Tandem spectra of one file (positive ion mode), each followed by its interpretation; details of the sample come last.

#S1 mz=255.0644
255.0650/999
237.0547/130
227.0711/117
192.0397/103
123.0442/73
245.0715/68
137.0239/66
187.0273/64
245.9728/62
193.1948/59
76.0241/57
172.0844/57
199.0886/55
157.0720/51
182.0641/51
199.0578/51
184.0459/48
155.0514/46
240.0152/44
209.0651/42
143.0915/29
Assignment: Mass differences fit H2O to 237.0547, CO to 227.0711. Ranked ion formulas (unconfirmed): C7H15N2O6S+ (41% of fragment height). RT = 4.8 min

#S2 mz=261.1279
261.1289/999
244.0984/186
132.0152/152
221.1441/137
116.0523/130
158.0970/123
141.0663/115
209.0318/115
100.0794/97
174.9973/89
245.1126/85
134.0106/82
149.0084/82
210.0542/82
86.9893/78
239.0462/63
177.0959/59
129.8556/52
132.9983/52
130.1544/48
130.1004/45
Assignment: Small ions: 141.0663 C6H9N2O2+. RT = 4.5 min

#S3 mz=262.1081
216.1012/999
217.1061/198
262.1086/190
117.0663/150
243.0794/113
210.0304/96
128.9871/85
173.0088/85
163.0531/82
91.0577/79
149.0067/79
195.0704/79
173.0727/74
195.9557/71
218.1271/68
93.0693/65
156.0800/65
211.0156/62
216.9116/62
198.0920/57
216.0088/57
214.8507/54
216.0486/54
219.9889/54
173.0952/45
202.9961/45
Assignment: Ion formula C14H16NO4+; adduct and structure open. RT = 4.7 min

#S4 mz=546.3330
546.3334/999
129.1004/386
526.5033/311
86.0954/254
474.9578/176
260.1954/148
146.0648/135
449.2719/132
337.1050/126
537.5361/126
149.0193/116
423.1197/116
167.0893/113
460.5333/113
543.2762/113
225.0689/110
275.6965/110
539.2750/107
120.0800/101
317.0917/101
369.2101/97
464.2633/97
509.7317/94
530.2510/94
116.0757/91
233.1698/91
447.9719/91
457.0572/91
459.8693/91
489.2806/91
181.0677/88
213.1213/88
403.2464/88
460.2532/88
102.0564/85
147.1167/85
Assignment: Small ions: 147.1167 C11H15+, 102.0564 C4H8NO2+. RT = 4.8 min

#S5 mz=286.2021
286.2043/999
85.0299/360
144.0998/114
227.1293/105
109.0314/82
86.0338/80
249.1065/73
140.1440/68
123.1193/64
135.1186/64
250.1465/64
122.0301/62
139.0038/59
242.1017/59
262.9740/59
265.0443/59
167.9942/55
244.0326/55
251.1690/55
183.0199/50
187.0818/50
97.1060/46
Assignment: Tentative composition C15H28NO4+. RT = 4.8 min

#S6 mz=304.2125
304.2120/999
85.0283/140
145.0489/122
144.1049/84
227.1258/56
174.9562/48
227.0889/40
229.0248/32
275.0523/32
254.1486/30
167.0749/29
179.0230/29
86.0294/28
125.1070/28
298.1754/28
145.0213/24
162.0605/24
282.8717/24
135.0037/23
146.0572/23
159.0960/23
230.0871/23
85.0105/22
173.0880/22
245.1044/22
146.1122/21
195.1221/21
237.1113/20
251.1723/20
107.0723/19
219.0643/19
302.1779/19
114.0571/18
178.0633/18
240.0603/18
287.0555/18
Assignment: Tentative composition C15H30NO5+. This scan alone may not settle the call. RT = 4.1 min

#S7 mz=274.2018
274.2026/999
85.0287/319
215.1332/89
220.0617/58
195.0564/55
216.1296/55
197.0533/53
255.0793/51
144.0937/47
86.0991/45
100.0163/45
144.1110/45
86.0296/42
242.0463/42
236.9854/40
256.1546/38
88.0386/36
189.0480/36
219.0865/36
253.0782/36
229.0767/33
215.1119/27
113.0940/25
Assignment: Ion formula C14H28NO4+; adduct and structure open. RT = 4.3 min

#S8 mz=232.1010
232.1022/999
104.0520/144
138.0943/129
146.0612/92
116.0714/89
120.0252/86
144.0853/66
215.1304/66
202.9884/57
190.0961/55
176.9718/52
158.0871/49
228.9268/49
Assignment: Tentative composition C10H18NO3S+. This scan alone may not settle the call. RT = 4.6 min

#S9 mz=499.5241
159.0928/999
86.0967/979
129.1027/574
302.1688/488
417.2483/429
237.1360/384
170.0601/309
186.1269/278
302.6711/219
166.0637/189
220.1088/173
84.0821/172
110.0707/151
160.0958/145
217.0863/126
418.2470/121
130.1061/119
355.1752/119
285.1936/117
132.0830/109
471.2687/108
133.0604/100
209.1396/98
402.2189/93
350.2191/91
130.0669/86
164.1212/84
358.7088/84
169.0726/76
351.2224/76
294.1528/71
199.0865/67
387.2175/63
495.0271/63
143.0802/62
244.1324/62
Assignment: Small ions: 86.0967 C5H12N+, 84.0821 C5H10N+. RT = 4.5 min

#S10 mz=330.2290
330.2284/999 = C17H32NO5+ precursor
127.1128/156 = C8H15O+
109.1013/107 = C8H13+
271.1506/41
144.1046/26
85.0280/23 = C4H5O2+
149.0615/21
128.1183/19
293.0214/14
257.0112/12
328.1197/11
296.2615/9
259.0180/8
298.1601/8
326.4067/8
303.3112/8
253.1430/8 = C14H21O4+
328.1582/8
188.0329/7
116.0786/7
110.1094/7
269.1521/7
256.0125/7
301.9165/7
321.1367/7
Assignment: Tentative composition C17H32NO5+. This scan alone may not settle the call. (p = 0.78). RT = 4.7 min

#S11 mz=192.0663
146.0605/999 = C9H8NO+
192.0667/653 = C10H10NO3+ precursor
174.0532/419
94.0648/357 = C6H8N+
150.0648/162
132.0451/157 = C8H6NO+
104.0491/134 = C7H6N+
147.0650/118
112.0260/80
129.9846/75
93.0588/64
156.0643/64
120.0793/59
146.0229/59
167.9768/57
165.0092/55
135.0411/52
151.0578/50
147.0375/43
Assignment: [M+H]+ of C10H9NO3, probably (2-oxo-2,3-dihydro-1H-indol-3-yl)acetic acid, O=C(O)CC1C(O)=Nc2ccccc21. This scan alone may not settle the call. (p = 0.72). RT = 4.4 min.
Possible structures for C10H9NO3 [M+H]+ (probability): (2-oxo-2,3-dihydro-1H-indol-3-yl)acetic acid, O=C(O)CC1C(O)=Nc2ccccc21 0.72; 4-hydroxy-1,2-dihydroquinoline-2-carboxylic acid, O=C(O)C1C=C(O)c2ccccc2N1 0.03; other 0.25

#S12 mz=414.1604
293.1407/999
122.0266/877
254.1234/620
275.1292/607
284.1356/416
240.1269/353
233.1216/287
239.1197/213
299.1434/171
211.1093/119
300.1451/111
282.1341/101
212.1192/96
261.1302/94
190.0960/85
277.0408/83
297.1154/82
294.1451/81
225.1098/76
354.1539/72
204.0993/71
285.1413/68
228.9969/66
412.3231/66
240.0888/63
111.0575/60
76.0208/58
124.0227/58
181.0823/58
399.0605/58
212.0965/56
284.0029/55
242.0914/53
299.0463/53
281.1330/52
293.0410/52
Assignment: No annotation. RT = 4.9 min

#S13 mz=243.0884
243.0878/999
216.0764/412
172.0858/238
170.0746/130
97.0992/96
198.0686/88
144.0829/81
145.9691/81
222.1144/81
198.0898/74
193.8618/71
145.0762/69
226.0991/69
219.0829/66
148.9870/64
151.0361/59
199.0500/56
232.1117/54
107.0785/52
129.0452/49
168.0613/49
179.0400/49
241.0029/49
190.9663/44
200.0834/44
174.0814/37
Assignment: Tentatively lumichrome, Cc1cc2nc3[nH]c(=O)[nH]c(=O)c3nc2cc1C (C12H10N4O2, [M+H]+). RT = 4.4 min

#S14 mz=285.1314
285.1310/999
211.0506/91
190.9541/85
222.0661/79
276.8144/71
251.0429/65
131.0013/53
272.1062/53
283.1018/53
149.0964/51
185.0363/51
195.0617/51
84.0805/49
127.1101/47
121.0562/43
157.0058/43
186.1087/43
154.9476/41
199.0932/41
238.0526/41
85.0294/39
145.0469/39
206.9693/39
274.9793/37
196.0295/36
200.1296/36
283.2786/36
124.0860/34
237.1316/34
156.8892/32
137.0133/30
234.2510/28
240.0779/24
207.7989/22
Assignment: Small ions: 85.0294 C4H5O2+, 84.0805 C5H10N+. RT = 4.3 min

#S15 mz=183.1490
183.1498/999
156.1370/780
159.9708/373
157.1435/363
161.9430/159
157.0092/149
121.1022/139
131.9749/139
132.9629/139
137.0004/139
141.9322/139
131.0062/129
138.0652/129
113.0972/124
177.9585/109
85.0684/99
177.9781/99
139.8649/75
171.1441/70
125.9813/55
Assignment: Ion formula C10H19N2O+; adduct and structure open. This scan alone may not settle the call. RT = 4.5 min

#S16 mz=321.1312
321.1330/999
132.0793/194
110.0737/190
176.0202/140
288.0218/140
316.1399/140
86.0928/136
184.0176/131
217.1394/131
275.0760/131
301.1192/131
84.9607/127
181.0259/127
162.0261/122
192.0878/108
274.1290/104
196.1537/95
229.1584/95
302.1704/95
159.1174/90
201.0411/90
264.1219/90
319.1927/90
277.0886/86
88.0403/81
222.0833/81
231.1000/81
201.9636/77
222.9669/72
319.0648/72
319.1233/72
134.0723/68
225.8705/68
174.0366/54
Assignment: Ion formula C15H22NaO6+; adduct and structure open. This ion alone may not settle the call. Much of the strong signal is not assigned to this ion. RT = 4.2 min

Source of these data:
Organism or sample type: Mus musculus
MS platform: maXis
Run details: treatment: control with PIC; material: placenta
Dataset: CalTech murine model autism study
MassIVE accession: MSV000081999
